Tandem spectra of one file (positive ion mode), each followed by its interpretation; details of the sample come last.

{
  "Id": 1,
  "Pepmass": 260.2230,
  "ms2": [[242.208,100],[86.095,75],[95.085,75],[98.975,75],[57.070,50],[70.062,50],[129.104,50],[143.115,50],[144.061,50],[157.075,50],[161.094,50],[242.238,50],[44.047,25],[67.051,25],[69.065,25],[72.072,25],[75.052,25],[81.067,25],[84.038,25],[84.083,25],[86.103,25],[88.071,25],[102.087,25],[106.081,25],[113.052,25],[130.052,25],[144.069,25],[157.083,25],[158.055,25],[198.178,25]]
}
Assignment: Tentative composition C14H30NO3+. A better scan would help confirm this. Some main peaks are unassigned, so the spectrum may be mixed. Retention time: 1.7 min.

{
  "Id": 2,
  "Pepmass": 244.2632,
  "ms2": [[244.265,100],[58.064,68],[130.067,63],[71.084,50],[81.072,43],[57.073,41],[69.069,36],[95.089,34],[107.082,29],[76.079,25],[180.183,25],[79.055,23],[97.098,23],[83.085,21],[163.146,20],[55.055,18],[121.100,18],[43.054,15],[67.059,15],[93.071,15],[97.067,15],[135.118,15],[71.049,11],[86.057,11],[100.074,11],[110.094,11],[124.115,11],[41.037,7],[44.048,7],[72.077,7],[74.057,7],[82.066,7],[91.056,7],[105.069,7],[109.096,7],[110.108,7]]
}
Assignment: Tentative composition C15H34NO+. Some main peaks are unassigned, so the spectrum may be mixed. Retention time: 1.7 min.

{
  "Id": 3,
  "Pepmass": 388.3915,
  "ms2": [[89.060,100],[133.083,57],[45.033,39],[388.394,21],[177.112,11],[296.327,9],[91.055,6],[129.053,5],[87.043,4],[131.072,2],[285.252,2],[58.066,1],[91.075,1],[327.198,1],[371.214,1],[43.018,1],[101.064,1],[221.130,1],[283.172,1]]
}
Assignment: Tentative composition C27H50N+. Some main peaks are unassigned, so the spectrum may be mixed. Retention time: 1.7 min.

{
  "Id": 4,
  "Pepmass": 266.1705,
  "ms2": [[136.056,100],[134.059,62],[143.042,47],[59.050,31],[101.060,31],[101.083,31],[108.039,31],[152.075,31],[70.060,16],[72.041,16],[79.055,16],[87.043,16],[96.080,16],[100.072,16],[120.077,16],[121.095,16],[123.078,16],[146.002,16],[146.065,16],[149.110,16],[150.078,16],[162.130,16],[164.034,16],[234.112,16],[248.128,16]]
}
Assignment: Tentative composition C13H25NNaO3+. Another ion of the same compound would help confirm this. Some main peaks are unassigned, so the spectrum may be mixed. Retention time: 1.7 min.

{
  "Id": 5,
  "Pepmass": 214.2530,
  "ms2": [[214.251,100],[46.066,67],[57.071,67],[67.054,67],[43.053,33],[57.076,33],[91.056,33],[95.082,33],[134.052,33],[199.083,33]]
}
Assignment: C14H32N+; most likely C14H31N as [M+H]+. No structure assigned. Retention time: 1.7 min.

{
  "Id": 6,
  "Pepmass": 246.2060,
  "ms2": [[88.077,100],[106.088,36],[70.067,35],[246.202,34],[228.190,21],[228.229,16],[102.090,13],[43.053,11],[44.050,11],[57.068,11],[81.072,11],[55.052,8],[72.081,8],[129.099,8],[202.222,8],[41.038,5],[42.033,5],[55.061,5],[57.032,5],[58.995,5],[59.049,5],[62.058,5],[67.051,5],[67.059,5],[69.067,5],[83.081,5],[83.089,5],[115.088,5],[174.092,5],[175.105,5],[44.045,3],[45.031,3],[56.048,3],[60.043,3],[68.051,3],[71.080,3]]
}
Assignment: Composition C13H28NO3+; not identified further. A better scan would help confirm this. Some main peaks are unassigned, so the spectrum may be mixed. The spectrum may be mixed. Retention time: 1.7 min.

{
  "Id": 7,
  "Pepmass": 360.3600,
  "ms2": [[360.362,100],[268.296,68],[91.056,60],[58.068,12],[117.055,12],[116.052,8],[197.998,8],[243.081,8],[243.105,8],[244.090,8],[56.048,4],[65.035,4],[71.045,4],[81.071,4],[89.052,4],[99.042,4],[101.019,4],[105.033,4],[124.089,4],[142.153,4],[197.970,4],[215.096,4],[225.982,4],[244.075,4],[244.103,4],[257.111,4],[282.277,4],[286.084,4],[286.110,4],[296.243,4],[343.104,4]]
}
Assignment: [M]+ of C25H46N; a weak lead is Cetalkonium, CCCCCCCCCCCCCCCC[N+](C)(C)Cc1ccccc1 or something close to it. Some main peaks are unassigned, so the spectrum may be mixed. Retention time: 1.7 min.

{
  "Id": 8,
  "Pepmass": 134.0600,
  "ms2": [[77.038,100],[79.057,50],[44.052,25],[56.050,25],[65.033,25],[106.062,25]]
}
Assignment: Composition C8H8NO+; not identified further. A better scan would help confirm this. Retention time: 1.7 min.

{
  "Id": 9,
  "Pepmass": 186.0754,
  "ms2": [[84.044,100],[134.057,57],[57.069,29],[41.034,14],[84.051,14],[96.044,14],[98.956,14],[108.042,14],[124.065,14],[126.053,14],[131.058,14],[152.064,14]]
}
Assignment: Tentative composition C8H12NO4+. Retention time: 1.7 min.
Fragment ions: 57.069 = C4H9+; 84.044 = C4H6NO+; 96.044 = C5H6NO+

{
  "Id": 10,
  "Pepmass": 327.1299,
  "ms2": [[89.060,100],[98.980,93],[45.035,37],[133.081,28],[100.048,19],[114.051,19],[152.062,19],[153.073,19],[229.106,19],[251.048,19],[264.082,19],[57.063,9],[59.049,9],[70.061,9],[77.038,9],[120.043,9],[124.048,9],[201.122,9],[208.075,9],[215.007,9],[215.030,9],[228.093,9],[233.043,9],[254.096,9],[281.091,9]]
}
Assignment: Small ions: 89.060 C4H9O2+, 59.049 C3H7O+. Retention time: 1.8 min.

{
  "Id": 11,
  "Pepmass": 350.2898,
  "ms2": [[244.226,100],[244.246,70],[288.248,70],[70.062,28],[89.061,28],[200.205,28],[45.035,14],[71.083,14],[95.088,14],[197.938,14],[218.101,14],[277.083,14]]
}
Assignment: Tentative composition C18H40NO5+. A better scan would help confirm this. Retention time: 1.8 min.

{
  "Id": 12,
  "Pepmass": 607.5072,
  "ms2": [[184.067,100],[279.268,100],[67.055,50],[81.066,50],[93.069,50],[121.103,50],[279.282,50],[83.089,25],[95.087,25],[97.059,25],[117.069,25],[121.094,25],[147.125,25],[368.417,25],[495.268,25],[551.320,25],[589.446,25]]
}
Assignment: Tentative composition C41H67O3+. Some main peaks are unassigned, so the spectrum may be mixed. Retention time: 1.8 min.

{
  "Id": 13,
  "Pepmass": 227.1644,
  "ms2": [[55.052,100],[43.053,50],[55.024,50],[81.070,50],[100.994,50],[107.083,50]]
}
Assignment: Tentative composition C13H23O3+. Some main peaks are unassigned, so the spectrum may be mixed. The spectrum may be mixed. Retention time: 1.8 min.

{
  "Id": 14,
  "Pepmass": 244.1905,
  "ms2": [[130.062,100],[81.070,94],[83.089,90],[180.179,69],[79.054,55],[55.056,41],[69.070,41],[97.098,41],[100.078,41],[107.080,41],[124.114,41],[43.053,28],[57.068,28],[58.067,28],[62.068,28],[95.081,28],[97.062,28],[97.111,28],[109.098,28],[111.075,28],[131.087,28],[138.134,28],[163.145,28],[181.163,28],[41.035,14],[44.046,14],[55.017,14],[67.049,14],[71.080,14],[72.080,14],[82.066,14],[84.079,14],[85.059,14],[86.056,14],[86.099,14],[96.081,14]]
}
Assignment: Composition C13H26NO3+; not identified further. Some main peaks are unassigned, so the spectrum may be mixed. The spectrum may be mixed. Retention time: 1.8 min.

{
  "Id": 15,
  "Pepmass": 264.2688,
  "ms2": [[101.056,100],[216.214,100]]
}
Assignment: Tentative composition C18H34N+. Another ion of the same compound would help confirm this. Some main peaks are unassigned, so the spectrum may be mixed. The spectrum may be mixed. Retention time: 1.8 min.

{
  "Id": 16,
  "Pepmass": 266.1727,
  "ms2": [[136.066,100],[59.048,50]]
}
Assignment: Tentative composition C13H25NNaO3+. Another ion of the same compound would help confirm this. Some main peaks are unassigned, so the spectrum may be mixed. Retention time: 1.8 min.

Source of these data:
Source: Homo sapiens
Mass spectrometer: ABI Sciex 6600 TripleTOF
Strain: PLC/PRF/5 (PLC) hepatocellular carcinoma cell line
Material: Cultured cells
Genotype: wild type
This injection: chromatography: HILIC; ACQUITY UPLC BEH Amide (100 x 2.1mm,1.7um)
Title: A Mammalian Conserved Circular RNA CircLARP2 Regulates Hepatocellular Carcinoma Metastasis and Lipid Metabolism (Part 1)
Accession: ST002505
